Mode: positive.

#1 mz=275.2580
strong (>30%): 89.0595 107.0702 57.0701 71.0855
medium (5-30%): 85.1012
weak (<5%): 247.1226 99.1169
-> [M+H]+ of C16H34O3; probably 2-(2-dodecoxyethoxy)ethanol, CCCCCCCCCCCCOCCOCCO or a near isomer. Class: Organooxygen compounds. (p = 0.77).
Fragment ions: 107.0702 = C4H11O3+; 85.1012 = C6H13+; 71.0855 = C5H11+; 57.0701 = C4H9+
Candidates for C16H34O3 [M+H]+, with the chance of each: 2-(2-dodecoxyethoxy)ethanol, CCCCCCCCCCCCOCCOCCO 0.77; not listed 0.23

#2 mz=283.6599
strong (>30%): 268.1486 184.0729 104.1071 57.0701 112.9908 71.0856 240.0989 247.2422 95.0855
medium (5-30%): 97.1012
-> Small ions: 71.0856 C5H11+, 57.0701 C4H9+. No confident formula. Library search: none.

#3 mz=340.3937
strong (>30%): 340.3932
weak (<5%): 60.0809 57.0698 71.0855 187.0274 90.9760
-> Tentatively Eicosyltrimethylammonium, CCCCCCCCCCCCCCCCCCCC[N+](C)(C)C or a related isomer (C23H50N, [M]+). Class: Organonitrogen compounds. (p = 0.59).
Fragment ions: 340.3932 = C23H50N+ precursor; 71.0855 = C5H11+; 60.0809 = C3H10N+; 57.0698 = C4H9+
Candidates for C23H50N [M]+, with the chance of each: Eicosyltrimethylammonium, CCCCCCCCCCCCCCCCCCCC[N+](C)(C)C 0.59; icosan-9-yl(trimethyl)azanium, CCCCCCCCCCCC(CCCCCCCC)[N+](C)(C)C 0.04; icosan-2-yl(trimethyl)azanium, CCCCCCCCCCCCCCCCCCC(C)[N+](C)(C)C 0.03; not listed 0.34
